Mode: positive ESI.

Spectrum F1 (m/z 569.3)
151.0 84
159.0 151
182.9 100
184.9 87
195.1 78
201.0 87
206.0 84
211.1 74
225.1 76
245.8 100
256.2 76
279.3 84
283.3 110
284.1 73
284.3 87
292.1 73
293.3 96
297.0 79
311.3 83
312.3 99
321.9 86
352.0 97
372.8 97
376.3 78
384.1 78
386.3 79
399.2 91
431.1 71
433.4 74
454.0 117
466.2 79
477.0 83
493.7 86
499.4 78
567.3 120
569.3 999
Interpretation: Tentative composition C29H41N6O6+. This spectrum alone may not be enough to confirm it. tR 11.2 min.

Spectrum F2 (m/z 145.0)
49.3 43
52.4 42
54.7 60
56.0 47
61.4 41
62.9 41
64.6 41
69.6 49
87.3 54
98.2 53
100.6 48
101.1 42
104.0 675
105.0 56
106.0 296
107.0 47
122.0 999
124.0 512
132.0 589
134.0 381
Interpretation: Tentative composition C5H2N2NaS+. This spectrum alone may not be enough to confirm it. tR 11.5 min.

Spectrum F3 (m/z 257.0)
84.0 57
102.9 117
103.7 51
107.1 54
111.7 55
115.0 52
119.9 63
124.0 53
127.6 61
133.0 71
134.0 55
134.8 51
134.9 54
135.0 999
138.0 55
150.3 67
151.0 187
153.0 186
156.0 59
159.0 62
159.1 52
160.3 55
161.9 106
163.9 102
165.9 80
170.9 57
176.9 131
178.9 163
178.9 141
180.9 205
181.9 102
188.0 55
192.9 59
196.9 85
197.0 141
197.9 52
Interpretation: Reads as inorganic or metal-containing ion. A better scan would help confirm this. tR 11.8 min.

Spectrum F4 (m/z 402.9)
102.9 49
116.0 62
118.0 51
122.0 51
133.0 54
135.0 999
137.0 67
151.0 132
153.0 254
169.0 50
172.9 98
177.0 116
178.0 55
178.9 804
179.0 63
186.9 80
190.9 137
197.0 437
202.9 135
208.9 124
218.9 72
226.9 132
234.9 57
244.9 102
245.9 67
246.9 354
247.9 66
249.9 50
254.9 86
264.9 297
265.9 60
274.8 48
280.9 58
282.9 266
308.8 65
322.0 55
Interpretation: Reads as inorganic or metal-containing ion. A better scan would help confirm this. tR 11.9 min.

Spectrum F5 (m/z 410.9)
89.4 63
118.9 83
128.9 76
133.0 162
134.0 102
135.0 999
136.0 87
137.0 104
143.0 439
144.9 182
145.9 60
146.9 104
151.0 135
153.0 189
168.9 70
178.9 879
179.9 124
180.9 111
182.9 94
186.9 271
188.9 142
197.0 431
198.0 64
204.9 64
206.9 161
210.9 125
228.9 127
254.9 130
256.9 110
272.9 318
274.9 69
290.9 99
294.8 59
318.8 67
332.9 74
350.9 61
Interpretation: Reads as inorganic or metal-containing ion. A better scan would help confirm this. tR 11.9 min.

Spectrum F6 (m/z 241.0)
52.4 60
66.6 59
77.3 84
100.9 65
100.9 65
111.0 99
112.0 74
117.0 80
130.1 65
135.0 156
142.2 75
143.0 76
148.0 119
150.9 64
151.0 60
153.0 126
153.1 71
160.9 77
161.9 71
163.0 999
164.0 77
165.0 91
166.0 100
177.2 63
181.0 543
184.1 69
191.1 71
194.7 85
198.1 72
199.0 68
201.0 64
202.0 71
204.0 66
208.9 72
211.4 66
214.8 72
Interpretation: Reads as inorganic or metal-containing ion. A better scan would help confirm this. tR 12.0 min.

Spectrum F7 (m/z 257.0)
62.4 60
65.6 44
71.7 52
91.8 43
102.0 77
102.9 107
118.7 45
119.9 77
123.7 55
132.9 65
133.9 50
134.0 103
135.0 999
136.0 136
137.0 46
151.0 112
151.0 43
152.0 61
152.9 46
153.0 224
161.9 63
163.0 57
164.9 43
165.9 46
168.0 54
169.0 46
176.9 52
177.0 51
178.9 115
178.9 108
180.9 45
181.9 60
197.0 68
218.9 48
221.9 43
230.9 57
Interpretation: Reads as inorganic or metal-containing ion. A better scan would help confirm this. tR 12.7 min.

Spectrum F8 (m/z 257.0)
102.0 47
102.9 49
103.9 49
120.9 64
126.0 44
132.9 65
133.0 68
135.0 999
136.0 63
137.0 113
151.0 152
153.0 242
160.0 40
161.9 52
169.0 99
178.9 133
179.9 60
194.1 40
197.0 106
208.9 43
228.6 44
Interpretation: Reads as inorganic or metal-containing ion. A better scan would help confirm this. tR 13.2 min.

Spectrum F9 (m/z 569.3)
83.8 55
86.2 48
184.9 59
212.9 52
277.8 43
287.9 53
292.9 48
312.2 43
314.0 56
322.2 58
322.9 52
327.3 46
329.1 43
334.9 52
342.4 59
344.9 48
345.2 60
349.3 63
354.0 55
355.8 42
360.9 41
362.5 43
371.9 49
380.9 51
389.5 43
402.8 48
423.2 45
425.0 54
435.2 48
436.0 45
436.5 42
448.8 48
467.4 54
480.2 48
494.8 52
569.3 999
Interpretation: Tentative composition C24H50NaO13+. This ion alone may not settle the call. tR 13.5 min.

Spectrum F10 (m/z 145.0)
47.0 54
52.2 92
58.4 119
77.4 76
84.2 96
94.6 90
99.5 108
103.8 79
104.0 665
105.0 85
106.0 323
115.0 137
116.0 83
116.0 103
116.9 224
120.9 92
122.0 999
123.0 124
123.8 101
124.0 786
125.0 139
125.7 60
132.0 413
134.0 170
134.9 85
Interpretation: Tentative composition C5H2N2NaS+. This spectrum alone may not be enough to confirm it. tR 13.9 min.

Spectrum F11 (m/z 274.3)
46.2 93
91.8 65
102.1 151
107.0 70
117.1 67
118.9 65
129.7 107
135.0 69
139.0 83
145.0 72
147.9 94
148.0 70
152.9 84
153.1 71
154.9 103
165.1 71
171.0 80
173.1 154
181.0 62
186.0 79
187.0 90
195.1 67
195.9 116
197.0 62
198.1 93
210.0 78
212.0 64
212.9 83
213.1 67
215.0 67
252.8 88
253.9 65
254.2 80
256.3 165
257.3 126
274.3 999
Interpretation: Tentative composition C16H36NO2+. A better scan would help confirm this. tR 14.0 min.

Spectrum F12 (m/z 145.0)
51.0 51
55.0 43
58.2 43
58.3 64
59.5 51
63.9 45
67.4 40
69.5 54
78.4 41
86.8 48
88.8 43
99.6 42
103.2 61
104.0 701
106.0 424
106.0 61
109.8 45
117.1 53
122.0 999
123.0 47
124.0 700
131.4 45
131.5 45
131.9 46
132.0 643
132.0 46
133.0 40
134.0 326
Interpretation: Tentative composition C5H2N2NaS+. This spectrum alone may not be enough to confirm it. tR 14.4 min.

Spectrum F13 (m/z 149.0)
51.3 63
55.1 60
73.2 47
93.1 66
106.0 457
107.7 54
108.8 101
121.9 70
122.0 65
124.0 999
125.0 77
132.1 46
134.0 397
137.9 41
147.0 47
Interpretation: Reads as inorganic or metal-containing ion. A better scan would help confirm this. tR 14.6 min.

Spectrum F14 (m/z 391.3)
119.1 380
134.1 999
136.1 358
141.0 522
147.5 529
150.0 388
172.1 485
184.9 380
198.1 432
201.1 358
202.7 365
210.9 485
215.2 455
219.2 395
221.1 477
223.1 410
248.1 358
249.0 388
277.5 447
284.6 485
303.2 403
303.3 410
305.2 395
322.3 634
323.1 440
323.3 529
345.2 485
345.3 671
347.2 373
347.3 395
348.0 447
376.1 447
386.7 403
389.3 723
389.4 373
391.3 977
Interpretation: Tentative composition C24H39O4+. A better scan would help confirm this. tR 14.9 min.

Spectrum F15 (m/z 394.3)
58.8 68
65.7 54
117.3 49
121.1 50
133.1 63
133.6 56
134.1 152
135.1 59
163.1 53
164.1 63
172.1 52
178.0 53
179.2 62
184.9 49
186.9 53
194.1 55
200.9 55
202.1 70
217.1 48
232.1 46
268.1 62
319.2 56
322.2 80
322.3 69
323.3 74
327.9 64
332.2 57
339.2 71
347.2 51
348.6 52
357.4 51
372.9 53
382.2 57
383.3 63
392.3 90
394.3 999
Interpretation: Tentative composition C28H44N+. A better scan would help confirm this. tR 14.9 min.

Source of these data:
Instrument: maXis
Run type: blank
Data set: Cave Bacteria Metabolic Profiling
Tags: Cave Bacteria
